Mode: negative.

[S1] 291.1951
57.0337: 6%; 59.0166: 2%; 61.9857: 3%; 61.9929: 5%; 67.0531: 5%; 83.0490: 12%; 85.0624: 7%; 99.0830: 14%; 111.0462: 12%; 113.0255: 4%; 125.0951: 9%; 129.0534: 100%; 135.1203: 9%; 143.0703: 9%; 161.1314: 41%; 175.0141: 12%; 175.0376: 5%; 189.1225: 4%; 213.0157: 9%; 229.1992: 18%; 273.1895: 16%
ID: Composition C18H27O3-; not identified further. This scan alone may not settle the call. Some main peaks are unassigned, so the spectrum may be mixed. Elutes at 77 s. Collision energy 30.

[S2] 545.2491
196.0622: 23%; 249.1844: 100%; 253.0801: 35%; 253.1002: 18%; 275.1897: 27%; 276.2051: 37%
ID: Probably MGMG 18:5, C27H42O9, as [M+Cl]-. Another ion of the same compound would help confirm this. Elutes at 74 s. Collision energy 30.

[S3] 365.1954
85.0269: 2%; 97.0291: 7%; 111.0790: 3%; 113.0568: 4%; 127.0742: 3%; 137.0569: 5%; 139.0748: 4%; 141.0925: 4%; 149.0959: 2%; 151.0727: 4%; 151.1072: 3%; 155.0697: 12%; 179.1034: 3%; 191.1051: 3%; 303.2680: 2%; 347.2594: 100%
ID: Best ion formula, uncertain: C20H29O6-. Another ion of the same compound would help confirm this. Some main peaks are unassigned, so the spectrum may be mixed. Elutes at 77 s. Collision energy 30.

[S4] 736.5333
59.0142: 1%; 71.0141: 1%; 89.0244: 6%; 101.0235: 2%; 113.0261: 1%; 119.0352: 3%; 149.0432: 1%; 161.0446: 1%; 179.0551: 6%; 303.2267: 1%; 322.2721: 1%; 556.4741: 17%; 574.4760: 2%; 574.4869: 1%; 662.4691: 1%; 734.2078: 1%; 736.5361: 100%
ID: Losses from the precursor: C6H12O6 to 556.4741. Best ion formula, uncertain: C42H74NO9-. Class: Sphingolipids. Elutes at 78 s. Collision energy 30.

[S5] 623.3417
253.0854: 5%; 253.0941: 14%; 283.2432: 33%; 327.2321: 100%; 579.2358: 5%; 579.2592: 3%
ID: Ranked ion formulas (unconfirmed): C33H51O11- (score 0.28, explains 85%); C26H55O16- (score 0.24, explains 85%). Elutes at 78 s. Collision energy 30.

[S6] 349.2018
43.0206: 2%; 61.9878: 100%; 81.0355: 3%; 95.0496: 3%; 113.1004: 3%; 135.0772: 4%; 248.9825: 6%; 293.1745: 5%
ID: Best ion formula, uncertain: C20H29O5-. This scan alone may not settle the call. Some main peaks are unassigned, so the spectrum may be mixed. Elutes at 74 s. Collision energy 30.

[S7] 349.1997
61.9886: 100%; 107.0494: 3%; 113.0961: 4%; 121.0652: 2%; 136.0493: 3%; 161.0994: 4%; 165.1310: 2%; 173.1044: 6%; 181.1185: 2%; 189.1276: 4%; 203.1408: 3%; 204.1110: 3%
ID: Best ion formula, uncertain: C20H29O5-. This scan alone may not settle the call. Some main peaks are unassigned, so the spectrum may be mixed. Elutes at 76 s. Collision energy 30.

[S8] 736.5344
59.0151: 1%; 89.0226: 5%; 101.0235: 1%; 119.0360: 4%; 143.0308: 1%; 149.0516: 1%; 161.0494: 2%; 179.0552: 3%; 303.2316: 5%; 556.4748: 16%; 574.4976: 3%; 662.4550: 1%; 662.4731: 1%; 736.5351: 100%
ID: Losses from the precursor: C6H12O6 to 556.4748. Best ion formula, uncertain: C42H74NO9-. Elutes at 74 s. Collision energy 30.

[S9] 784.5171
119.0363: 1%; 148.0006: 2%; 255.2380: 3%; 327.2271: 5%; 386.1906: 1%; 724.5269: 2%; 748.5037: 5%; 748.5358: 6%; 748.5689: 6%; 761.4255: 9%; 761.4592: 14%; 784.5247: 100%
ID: Losses from the precursor: HCl to 748.5358, 2 H2O to 748.5037. The spectrum may be mixed. Elutes at 75 s. Collision energy 30.

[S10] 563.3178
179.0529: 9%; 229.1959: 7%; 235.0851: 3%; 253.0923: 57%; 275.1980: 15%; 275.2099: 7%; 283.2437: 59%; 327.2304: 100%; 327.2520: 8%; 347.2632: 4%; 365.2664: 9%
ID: Best ion formula, uncertain: C31H47O9-. This scan alone may not settle the call. Elutes at 78 s. Collision energy 30.

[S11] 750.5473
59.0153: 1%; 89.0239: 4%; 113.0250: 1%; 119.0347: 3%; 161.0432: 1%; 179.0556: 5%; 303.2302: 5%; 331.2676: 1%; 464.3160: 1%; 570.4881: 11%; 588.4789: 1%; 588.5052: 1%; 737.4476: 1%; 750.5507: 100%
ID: Losses from the precursor: C6H12O6 to 570.4881. Best ion formula, uncertain: C43H76NO9-. Another ion of the same compound would help confirm this. Elutes at 77 s. Collision energy 30.

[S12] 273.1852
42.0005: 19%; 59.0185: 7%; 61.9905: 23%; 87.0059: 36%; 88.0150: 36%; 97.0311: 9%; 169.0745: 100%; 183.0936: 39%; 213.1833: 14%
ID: Best ion formula, uncertain: C18H25O2-. Another ion of the same compound would help confirm this. Some main peaks are unassigned, so the spectrum may be mixed. Elutes at 74 s. Collision energy 30.

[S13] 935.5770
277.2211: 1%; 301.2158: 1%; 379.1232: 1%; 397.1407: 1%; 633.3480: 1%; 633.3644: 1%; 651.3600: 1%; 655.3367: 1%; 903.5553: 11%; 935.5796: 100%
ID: Losses from the precursor: CH4O to 903.5553. Composition C48H89O13P2-; not identified further. This scan alone may not settle the call. Elutes at 74 s. Collision energy 30.
Candidates for C48H90O13P2 [M-H]-, with the chance of each: 0.18 CCCCCC=CCC=CCC=CCCCCC(=O)OCC(COP(=O)(O)OCC(O)COP(=O)(O)O)OC(=O)CCCCCCCCCCCCCCCCCCCCCCC; 0.05 CCCCCC=CCC=CCC=CCCCCC(=O)OC(COC(=O)CCCCCCCCCCCCCCCCCCCCCCC)COP(=O)(O)OCC(O)COP(=O)(O)O; 0.03 CCCCCC=CCC=CCC=CCCCCCCCCC(=O)OCC(COP(=O)(O)OCC(O)COP(=O)(O)O)OC(=O)CCCCCCCCCCCCCCCCCCC; 0.74 other

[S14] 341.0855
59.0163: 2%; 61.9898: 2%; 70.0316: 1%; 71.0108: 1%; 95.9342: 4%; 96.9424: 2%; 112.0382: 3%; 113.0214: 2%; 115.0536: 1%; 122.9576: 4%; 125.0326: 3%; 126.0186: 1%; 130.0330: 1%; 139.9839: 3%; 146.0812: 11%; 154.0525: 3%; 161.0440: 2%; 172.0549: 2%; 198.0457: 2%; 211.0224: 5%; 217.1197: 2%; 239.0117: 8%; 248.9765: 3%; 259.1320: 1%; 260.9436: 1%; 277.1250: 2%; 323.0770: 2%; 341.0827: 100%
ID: Losses from the precursor: H2O to 323.0770. Composition C11H21N2O6S2-; not identified further. Class: Carboxylic acids and derivatives. This scan alone may not settle the call. Elutes at 75 s. Collision energy 30.

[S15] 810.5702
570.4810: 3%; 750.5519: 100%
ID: Losses from the precursor: C2H4O2 to 750.5519. Ion C45H80NO11-, likely [M+CH3COO]- of C43H77NO9; structure open. Elutes at 78 s. Collision energy 30.

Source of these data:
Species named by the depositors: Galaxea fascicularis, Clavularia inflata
MS platform: ABI Sciex 6600 TripleTOF
Material: whole coral holobiont
Time: 72 h
Treatment: heat stress (33 °C)
Method: HILIC, negative mode
Sample: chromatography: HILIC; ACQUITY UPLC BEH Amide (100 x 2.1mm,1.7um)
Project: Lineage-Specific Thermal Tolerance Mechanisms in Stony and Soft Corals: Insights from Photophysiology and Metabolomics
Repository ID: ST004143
